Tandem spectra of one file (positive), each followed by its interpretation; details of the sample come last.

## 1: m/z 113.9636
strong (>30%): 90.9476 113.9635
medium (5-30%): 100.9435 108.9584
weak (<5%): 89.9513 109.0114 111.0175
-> Reads as inorganic or metal-containing ion. Estimated probability 0.80. tR 11.1 min.

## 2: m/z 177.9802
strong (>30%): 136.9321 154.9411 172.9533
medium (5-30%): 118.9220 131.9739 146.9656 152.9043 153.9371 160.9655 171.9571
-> Reads as inorganic or metal-containing ion. Estimated probability 0.80. tR 11.2 min.

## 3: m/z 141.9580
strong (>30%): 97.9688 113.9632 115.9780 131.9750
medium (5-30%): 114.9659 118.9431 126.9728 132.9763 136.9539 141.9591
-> Reads as inorganic or metal-containing ion. Estimated probability 0.80. tR 11.2 min.

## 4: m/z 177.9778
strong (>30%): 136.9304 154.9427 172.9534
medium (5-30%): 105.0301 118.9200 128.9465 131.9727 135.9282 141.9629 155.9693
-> Reads as inorganic or metal-containing ion. Estimated probability 0.80. tR 11.2 min.

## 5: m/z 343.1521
strong (>30%): 163.0746 [C10H11O2+ (loss of C10H12O3)]
medium (5-30%): 105.0338 [C7H5O+] 149.0560 164.0808 203.0917 [C9H15O5+ (loss of C11H8)] 287.8551 300.8881 318.3682 318.8873
weak (<5%): 163.0396 [C9H7O3+ (loss of C11H16O2)]
-> [M+H]+ of C20H22O5; a weak lead is Di(propylene glycol) dibenzoate, CC(COCC(C)OC(=O)c1ccccc1)OC(=O)c1ccccc1 or something close to it. Estimated probability 0.58. tR 11.3 min.
Ranked candidates for C20H22O5 [M+H]+: Di(propylene glycol) dibenzoate, CC(COCC(C)OC(=O)c1ccccc1)OC(=O)c1ccccc1 (0.34) | none of these (0.66)

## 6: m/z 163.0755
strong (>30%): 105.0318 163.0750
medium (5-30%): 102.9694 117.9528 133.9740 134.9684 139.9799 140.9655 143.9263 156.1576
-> The ion is C10H11O2+. This scan alone may not settle the call. tR 11.3 min.

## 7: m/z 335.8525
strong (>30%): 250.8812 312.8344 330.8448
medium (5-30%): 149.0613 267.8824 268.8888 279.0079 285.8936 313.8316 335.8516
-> Reads as inorganic or metal-containing ion. Estimated probability 0.65. tR 11.3 min.

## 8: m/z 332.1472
strong (>30%): 149.0593 [C9H9O2+ (piece *CCOC(=O)c1ccccc1)]
medium (5-30%): 150.0637 250.8818 268.8887
weak (<5%): 232.8687 248.8917 260.8718 286.9028 309.9146 328.8461
-> Likely Diethylene glycol dibenzoate, O=C(OCCOCCOC(=O)c1ccccc1)c1ccccc1 (C18H18O5, [M+NH4]+). This scan alone may not settle the call. Estimated probability 0.71. tR 11.3 min.
Ranked candidates for C18H18O5 [M+NH4]+: Diethylene glycol dibenzoate, O=C(OCCOCCOC(=O)c1ccccc1)c1ccccc1 (0.71) | none of these (0.29)

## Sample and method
Organism or sample type: Homo sapiens
Instrument: maXis
Material: feces
Project: Danone fermentation study
Accession: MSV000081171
